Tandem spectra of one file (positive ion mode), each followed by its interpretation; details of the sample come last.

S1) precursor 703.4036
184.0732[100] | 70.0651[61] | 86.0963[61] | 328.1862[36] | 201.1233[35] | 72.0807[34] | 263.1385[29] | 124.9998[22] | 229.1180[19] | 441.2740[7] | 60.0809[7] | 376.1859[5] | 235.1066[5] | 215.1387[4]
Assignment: Fragments with one fitting formula: 86.0963 C5H12N+, 72.0807 C4H10N+, 70.0651 C4H8N+, 60.0809 C3H10N+. Possible markers: 70.0651 (proline immonium). No confident formula. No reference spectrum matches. Observed at 5.1 min.

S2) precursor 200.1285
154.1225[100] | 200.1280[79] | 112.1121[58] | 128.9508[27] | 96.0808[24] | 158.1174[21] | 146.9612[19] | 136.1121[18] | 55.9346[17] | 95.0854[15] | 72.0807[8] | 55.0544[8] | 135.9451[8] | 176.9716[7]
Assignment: C10H18NO3+; most likely C10H17NO3 as [M+H]+. No structure assigned. Estimated probability 0.74. Observed at 4.8 min.
Possible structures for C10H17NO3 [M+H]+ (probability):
  3-methyl-2-[[(Z)-4-oxopent-2-en-2-yl]amino]butanoic acid, CC(=O)C=C(C)NC(C(=O)O)C(C)C (45%)
  something else (55%)
Annotated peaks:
  200.1280 C10H18NO3+ precursor
  158.1174 C8H16NO2+
  154.1225 C9H16NO+
  136.1121 C9H14N+
  112.1121 C7H14N+
  96.0808 C6H10N+
  95.0854 C7H11+
  72.0807 C4H10N+
  55.0544 C4H7+

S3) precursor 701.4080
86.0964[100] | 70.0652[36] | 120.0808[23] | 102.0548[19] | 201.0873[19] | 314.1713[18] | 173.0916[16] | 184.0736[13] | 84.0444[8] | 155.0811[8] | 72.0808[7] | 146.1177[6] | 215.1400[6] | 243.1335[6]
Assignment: Fragments with one fitting formula: 173.0916 C7H13N2O3+, 146.1177 C7H16NO2+, 120.0808 C8H10N+, 102.0548 C4H8NO2+, 86.0964 C5H12N+, 84.0444 C4H6NO+, 72.0808 C4H10N+, 70.0652 C4H8N+. Possible markers: 120.0808 (phenylalanine immonium), 70.0652 (proline immonium). Tentative formulas, best first: C41H54FN4O5+ (score 0.34, explains 100%). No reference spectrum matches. Observed at 5.0 min.

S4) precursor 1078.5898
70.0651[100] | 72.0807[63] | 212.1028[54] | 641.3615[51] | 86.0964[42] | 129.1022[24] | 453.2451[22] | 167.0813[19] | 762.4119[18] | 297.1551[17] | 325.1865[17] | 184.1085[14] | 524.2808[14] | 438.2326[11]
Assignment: C48H80N13O15+; most likely C48H79N13O15 as [M+H]+. No structure assigned. Estimated probability 0.84. Observed at 4.7 min.
Annotated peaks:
  212.1028 C9H14N3O3+
  184.1085 C8H14N3O2+
  167.0813 C8H11N2O2+
  129.1022 C6H13N2O+
  86.0964 C5H12N+
  72.0807 C4H10N+
  70.0651 C4H8N+

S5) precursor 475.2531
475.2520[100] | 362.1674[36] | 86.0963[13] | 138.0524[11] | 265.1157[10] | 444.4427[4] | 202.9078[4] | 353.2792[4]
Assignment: C22H36N4NaO6+; most likely C22H36N4O6 as [M+Na]+. No structure assigned. Estimated probability 0.78. Observed at 4.9 min.
Annotated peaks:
  475.2520 C22H36N4NaO6+ precursor
  362.1674 C16H25N3NaO5+
  265.1157 C11H18N2NaO4+
  138.0524 C5H9NNaO2+
  86.0963 C5H12N+

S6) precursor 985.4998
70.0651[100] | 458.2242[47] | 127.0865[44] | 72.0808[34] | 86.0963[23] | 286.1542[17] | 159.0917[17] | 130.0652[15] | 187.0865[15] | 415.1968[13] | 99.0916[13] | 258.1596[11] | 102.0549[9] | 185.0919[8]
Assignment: Fragments with one fitting formula: 159.0917 C10H11N2+, 130.0652 C9H8N+, 102.0549 C4H8NO2+, 99.0916 C5H11N2+, 86.0963 C5H12N+, 72.0808 C4H10N+, 70.0651 C4H8N+. Possible markers: 159.0917 (tryptophan immonium), 130.0652 (indole methylene), 86.0963 (leucine or isoleucine immonium). No confident formula. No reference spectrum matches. Observed at 4.7 min.

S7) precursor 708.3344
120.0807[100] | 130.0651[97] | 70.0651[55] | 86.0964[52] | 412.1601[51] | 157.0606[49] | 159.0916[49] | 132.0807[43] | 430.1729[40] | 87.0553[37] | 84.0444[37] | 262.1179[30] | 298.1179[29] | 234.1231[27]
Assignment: Tentative composition C35H46N7O9+. Estimated probability 0.60. Observed at 4.8 min.
Annotated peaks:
  430.1729 C20H24N5O6+
  298.1179 C16H16N3O3+
  262.1179 C13H16N3O3+
  234.1231 C12H16N3O2+
  159.0916 C10H11N2+
  157.0606 C6H9N2O3+
  132.0807 C9H10N+
  130.0651 C9H8N+
  120.0807 C8H10N+
  87.0553 C3H7N2O+
  86.0964 C5H12N+
  84.0444 C4H6NO+
  70.0651 C4H8N+

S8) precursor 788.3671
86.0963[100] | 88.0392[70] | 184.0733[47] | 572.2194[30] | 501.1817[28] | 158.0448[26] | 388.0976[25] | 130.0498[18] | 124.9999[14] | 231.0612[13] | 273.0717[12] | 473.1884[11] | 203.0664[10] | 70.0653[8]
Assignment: Fragments with one fitting formula: 130.0498 C5H8NO3+, 88.0392 C3H6NO2+, 86.0963 C5H12N+, 70.0653 C4H8N+. No confident formula. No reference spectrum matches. Observed at 4.9 min.

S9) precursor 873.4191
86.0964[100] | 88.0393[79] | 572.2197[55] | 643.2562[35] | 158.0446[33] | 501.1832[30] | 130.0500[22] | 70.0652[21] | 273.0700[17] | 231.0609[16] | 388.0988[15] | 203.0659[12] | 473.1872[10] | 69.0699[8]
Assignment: Fragments with one fitting formula: 130.0500 C5H8NO3+, 88.0393 C3H6NO2+, 86.0964 C5H12N+, 70.0652 C4H8N+, 69.0699 C5H9+. Possible markers: 86.0964 (leucine or isoleucine immonium), 70.0652 (proline immonium). No confident formula. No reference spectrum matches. Observed at 4.9 min.

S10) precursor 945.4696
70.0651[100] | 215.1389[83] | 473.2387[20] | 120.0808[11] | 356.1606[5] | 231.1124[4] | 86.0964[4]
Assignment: C48H65N8O12+; most likely C24H32N4O6 as [2M+H]+. No structure assigned. Another ion of the same compound would help confirm this. Estimated probability 0.73. Observed at 4.7 min.
Annotated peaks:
  215.1389 C10H19N2O3+
  120.0808 C8H10N+
  70.0651 C4H8N+

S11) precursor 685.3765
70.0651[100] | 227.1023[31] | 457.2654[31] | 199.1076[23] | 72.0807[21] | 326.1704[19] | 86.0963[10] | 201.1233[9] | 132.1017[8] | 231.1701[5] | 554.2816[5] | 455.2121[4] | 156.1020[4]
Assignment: Fragments with one fitting formula: 86.0963 C5H12N+, 72.0807 C4H10N+, 70.0651 C4H8N+. Possible markers: 70.0651 (proline immonium). No confident formula. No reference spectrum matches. Observed at 4.7 min.

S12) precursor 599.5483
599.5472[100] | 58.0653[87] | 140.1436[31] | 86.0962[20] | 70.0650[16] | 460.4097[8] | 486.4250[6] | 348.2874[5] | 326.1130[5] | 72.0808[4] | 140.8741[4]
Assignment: Tentative composition C35H67N8+. A better scan would help confirm this. Estimated probability 0.69. Observed at 4.9 min.
Possible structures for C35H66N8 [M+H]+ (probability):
  CC(C)(C)CC(C)(C)Nc1nc2nc(n1)N(C1CC(C)(C)NC(C)(C)C1)CCCCCCN2C1CC(C)(C)NC(C)(C)C1 (10%)
  Cc1nc(NC2CCCCC2)nc(N(CCCCCCN(C)C2CC(C)(C)NC(C)(C)C2)C2CC(C)(C)NC(C)(C)C2)n1 (6%)
  something else (84%)
Annotated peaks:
  599.5472 C35H67N8+ precursor
  486.4250 C28H52N7+
  460.4097 C26H50N7+
  348.2874 C18H34N7+
  140.1436 C9H18N+
  86.0962 C5H12N+
  72.0808 C4H10N+
  70.0650 C4H8N+
  58.0653 C3H8N+

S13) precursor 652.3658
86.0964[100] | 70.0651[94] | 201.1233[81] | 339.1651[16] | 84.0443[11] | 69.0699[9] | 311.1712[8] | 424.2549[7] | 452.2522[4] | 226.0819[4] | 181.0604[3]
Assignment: Fragments with one fitting formula: 86.0964 C5H12N+, 84.0443 C4H6NO+, 70.0651 C4H8N+, 69.0699 C5H9+. Possible markers: 86.0964 (leucine or isoleucine immonium), 70.0651 (proline immonium). No confident formula. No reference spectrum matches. Observed at 4.8 min.

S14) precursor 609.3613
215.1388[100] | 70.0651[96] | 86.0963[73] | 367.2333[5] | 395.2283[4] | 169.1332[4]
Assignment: C29H49N6O8+; most likely C29H48N6O8 as [M+H]+. No structure assigned. Estimated probability 0.80. Observed at 5.0 min.
Annotated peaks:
  395.2283 C19H31N4O5+
  215.1388 C10H19N2O3+
  86.0963 C5H12N+
  70.0651 C4H8N+

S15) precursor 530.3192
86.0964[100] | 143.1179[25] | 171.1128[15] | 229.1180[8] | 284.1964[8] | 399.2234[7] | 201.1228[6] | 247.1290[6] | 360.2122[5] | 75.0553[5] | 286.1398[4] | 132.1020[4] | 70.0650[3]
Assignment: Tentatively CCC(C)C(N)C(=O)NCC(=O)NC(CC(=O)O)C(=O)NC(CC(C)C)C(=O)NC(C(=O)O)C(C)CC or a related isomer (C24H43N5O8, [M+H]+). Estimated probability 0.51. Observed at 4.7 min.
Annotated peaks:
  399.2234 C18H31N4O6+
  360.2122 C16H30N3O6+
  286.1398 C12H20N3O5+
  284.1964 C14H26N3O3+
  247.1290 C10H19N2O5+
  229.1180 C10H17N2O4+
  201.1228 C9H17N2O3+
  171.1128 C8H15N2O2+
  143.1179 C7H15N2O+
  86.0964 C5H12N+
  75.0553 C2H7N2O+

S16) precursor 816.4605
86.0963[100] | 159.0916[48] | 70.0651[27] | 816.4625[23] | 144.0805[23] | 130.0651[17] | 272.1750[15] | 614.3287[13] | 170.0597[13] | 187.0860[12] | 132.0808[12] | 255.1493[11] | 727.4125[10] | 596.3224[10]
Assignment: C39H62N9O10+; most likely C39H61N9O10 as [M+H]+. No structure assigned. Likely class: Polypeptides. Estimated probability 0.74. Observed at 4.7 min.
Annotated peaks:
  816.4625 C39H62N9O10+ precursor
  727.4125 C36H55N8O8+
  272.1750 C16H22N3O+
  255.1493 C16H19N2O+
  187.0860 C11H11N2O+
  170.0597 C11H8NO+
  159.0916 C10H11N2+
  144.0805 C10H10N+
  132.0808 C9H10N+
  130.0651 C9H8N+
  86.0963 C5H12N+
  70.0651 C4H8N+

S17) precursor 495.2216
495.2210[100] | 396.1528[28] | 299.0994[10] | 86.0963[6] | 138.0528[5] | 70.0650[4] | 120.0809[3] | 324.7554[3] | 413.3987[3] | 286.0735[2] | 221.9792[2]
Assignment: C24H32N4NaO6+; most likely C24H32N4O6 as [M+Na]+. No structure assigned. Likely class: Polypeptides. Another ion of the same compound would help confirm this. Estimated probability 0.89. Observed at 4.7 min.
Annotated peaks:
  495.2210 C24H32N4NaO6+ precursor
  396.1528 C19H23N3NaO5+
  138.0528 C5H9NNaO2+
  120.0809 C8H10N+
  86.0963 C5H12N+
  70.0650 C4H8N+

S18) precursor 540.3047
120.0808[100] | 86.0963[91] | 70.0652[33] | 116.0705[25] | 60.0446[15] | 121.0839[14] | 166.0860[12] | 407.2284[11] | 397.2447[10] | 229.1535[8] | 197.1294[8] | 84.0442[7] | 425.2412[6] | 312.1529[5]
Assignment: C25H42N5O8+; most likely C25H41N5O8 as [M+H]+. No structure assigned. Estimated probability 0.80. Observed at 4.8 min.
Annotated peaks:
  407.2284 C20H31N4O5+
  397.2447 C19H33N4O5+
  197.1294 C10H17N2O2+
  166.0860 C9H12NO2+
  120.0808 C8H10N+
  116.0705 C5H10NO2+
  86.0963 C5H12N+
  84.0442 C4H6NO+
  70.0652 C4H8N+
  60.0446 C2H6NO+

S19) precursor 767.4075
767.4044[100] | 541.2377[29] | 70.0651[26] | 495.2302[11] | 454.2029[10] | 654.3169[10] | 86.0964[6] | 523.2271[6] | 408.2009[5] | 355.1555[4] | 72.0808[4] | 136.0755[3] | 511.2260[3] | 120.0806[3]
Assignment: C36H56N8NaO9+; most likely C36H56N8O9 as [M+Na]+. No structure assigned. Another ion of the same compound would help confirm this. Estimated probability 0.87. Observed at 4.8 min.
Annotated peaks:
  767.4044 C36H56N8NaO9+ precursor
  654.3169 C33H44N5O9+
  136.0755 C8H10NO+
  120.0806 C8H10N+
  86.0964 C5H12N+
  72.0808 C4H10N+
  70.0651 C4H8N+

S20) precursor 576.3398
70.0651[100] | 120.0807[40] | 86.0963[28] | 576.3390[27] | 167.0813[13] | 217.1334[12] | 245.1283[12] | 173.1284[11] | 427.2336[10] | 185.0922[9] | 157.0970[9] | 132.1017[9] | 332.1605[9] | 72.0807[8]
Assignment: Tentatively CCC(C)C(NC(=O)C(CO)NC(=O)C1CCCN1C(=O)C(CC(C)C)NC(=O)C(N)Cc1ccccc1)C(=O)O or a related isomer (C29H45N5O7, [M+H]+). Likely class: Polypeptides. Estimated probability 0.53. Observed at 4.9 min.
Annotated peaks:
  576.3390 C29H46N5O7+ precursor
  427.2336 C23H31N4O4+
  332.1605 C17H22N3O4+
  245.1283 C14H17N2O2+
  217.1334 C13H17N2O+
  185.0922 C8H13N2O3+
  173.1284 C8H17N2O2+
  167.0813 C8H11N2O2+
  157.0970 C7H13N2O2+
  132.1017 C6H14NO2+
  120.0807 C8H10N+
  86.0963 C5H12N+
  72.0807 C4H10N+
  70.0651 C4H8N+

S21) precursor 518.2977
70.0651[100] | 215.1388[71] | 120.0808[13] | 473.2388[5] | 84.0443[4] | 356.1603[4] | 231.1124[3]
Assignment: Tentative composition C26H40N5O6+. Estimated probability 0.65. Observed at 4.7 min.
Annotated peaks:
  473.2388 C24H33N4O6+
  215.1388 C10H19N2O3+
  120.0808 C8H10N+
  84.0443 C4H6NO+
  70.0651 C4H8N+

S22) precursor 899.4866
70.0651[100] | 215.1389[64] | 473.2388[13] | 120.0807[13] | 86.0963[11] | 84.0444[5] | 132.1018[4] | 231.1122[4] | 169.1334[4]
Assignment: Tentative composition C40H68N9O14+. The selected precursor is its M+1 isotope peak. Estimated probability 0.55. Observed at 4.7 min.

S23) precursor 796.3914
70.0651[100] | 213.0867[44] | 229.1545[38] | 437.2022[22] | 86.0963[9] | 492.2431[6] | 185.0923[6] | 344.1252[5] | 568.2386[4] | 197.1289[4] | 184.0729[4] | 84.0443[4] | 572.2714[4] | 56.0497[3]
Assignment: Fragments with one fitting formula: 86.0963 C5H12N+, 70.0651 C4H8N+. Possible markers: 70.0651 (proline immonium). No confident formula. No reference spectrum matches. Observed at 5.1 min.

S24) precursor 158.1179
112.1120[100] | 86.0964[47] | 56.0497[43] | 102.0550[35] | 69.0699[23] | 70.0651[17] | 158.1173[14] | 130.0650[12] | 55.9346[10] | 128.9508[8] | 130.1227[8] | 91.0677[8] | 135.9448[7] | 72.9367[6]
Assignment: C8H16NO2+; most likely C8H15NO2 as [M+H]+. No structure assigned. Estimated probability 0.84. Observed at 5.0 min.
Possible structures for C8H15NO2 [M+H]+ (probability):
  2-(ethenylamino)-4-methylpentanoic acid, C=CNC(CC(C)C)C(=O)O (12%)
  2-methyl-4-(2-methylpropyl)-1,3-oxazolidin-5-one, CC(C)CC1NC(C)OC1=O (4%)
  something else (84%)
Annotated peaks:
  158.1173 C8H16NO2+ precursor
  130.1227 C7H16NO+
  112.1120 C7H14N+
  102.0550 C4H8NO2+
  86.0964 C5H12N+
  70.0651 C4H8N+
  69.0699 C5H9+
  56.0497 C3H6N+

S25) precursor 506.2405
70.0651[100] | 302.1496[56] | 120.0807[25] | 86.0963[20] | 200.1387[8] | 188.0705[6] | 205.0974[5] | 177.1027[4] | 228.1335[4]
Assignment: C27H32N5O5+; most likely C27H31N5O5 as [M+H]+. No structure assigned. Estimated probability 0.87. Observed at 4.6 min.
Possible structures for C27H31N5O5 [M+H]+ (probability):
  NCC(=O)NC(Cc1ccccc1)C(=O)N1CCCC1C(=O)NC(Cc1c[nH]c2ccccc12)C(=O)O (in silico) (11%)
  NC(Cc1ccccc1)C(=O)NCC(=O)N1CCCC1C(=O)NC(Cc1c[nH]c2ccccc12)C(=O)O (in silico) (8%)
  something else (81%)
Annotated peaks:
  302.1496 C16H20N3O3+
  228.1335 C10H18N3O3+
  205.0974 C11H13N2O2+
  200.1387 C9H18N3O2+
  188.0705 C11H10NO2+
  177.1027 C10H13N2O+
  120.0807 C8H10N+
  86.0963 C5H12N+
  70.0651 C4H8N+

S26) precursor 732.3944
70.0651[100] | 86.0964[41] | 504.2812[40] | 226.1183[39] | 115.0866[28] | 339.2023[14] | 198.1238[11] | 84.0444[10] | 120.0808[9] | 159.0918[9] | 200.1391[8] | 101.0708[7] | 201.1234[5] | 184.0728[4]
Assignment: Fragments with one fitting formula: 159.0918 C10H11N2+, 120.0808 C8H10N+, 115.0866 C5H11N2O+, 101.0708 C4H9N2O+, 86.0964 C5H12N+, 84.0444 C4H6NO+, 70.0651 C4H8N+. Possible markers: 70.0651 (proline immonium). No confident formula. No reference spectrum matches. Observed at 4.8 min.

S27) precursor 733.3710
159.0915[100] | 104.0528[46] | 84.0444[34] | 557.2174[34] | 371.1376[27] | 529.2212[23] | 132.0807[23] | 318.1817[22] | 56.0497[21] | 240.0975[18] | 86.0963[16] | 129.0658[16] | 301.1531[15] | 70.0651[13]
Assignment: Tentative composition C34H53N8O8S+. Estimated probability 0.75. Observed at 4.9 min.
Annotated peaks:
  318.1817 C17H24N3O3+
  240.0975 C10H14N3O4+
  159.0915 C10H11N2+
  132.0807 C9H10N+
  129.0658 C5H9N2O2+
  104.0528 C4H10NS+
  86.0963 C5H12N+
  84.0444 C4H6NO+
  70.0651 C4H8N+
  56.0497 C3H6N+

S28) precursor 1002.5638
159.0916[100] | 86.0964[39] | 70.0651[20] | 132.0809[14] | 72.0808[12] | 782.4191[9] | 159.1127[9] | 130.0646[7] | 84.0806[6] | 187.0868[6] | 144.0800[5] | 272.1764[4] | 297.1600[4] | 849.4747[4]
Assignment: Tentatively CCC(C)C(NC(=O)C(Cc1c[nH]c2ccccc12)NC(=O)C(C)NC(=O)C(CC(C)C)NC(=O)C(CC(C)C)NC(=O)C(N)CO)C(=O)NC(C(=O)NC(CCC(N)=O)C(=O)NC(C)C(=O)O)C(C)O or a related isomer (C47H75N11O13, [M+H]+). Estimated probability 0.51. Observed at 4.9 min.
Annotated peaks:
  297.1600 C18H21N2O2+
  272.1764 C16H22N3O+
  187.0868 C11H11N2O+
  159.1127 C7H15N2O2+
  159.0916 C10H11N2+
  144.0800 C10H10N+
  132.0809 C9H10N+
  130.0646 C9H8N+
  86.0964 C5H12N+
  84.0806 C5H10N+
  72.0808 C4H10N+
  70.0651 C4H8N+

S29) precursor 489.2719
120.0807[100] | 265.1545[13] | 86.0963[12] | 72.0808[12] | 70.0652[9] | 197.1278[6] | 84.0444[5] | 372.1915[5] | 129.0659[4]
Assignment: C25H37N4O6+; most likely C25H36N4O6 as [M+H]+. No structure assigned. Likely class: Polypeptides. Estimated probability 0.88. Observed at 5.0 min.
Possible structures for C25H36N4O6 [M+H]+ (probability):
  CCC(C)C(NC(=O)C1CCC(=O)N1)C(=O)NC(Cc1ccccc1)C(=O)NC(C(=O)O)C(C)C (in silico) (10%)
  CC(C)CC(NC(=O)C1CCC(=O)N1)C(=O)NC(Cc1ccccc1)C(=O)NC(C(=O)O)C(C)C (in silico) (6%)
  something else (84%)
Annotated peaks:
  372.1915 C20H26N3O4+
  265.1545 C14H21N2O3+
  197.1278 C10H17N2O2+
  120.0807 C8H10N+
  86.0963 C5H12N+
  84.0444 C4H6NO+
  72.0808 C4H10N+
  70.0652 C4H8N+

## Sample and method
Source: Homo sapiens
Mass spectrometer: Q Exactive
This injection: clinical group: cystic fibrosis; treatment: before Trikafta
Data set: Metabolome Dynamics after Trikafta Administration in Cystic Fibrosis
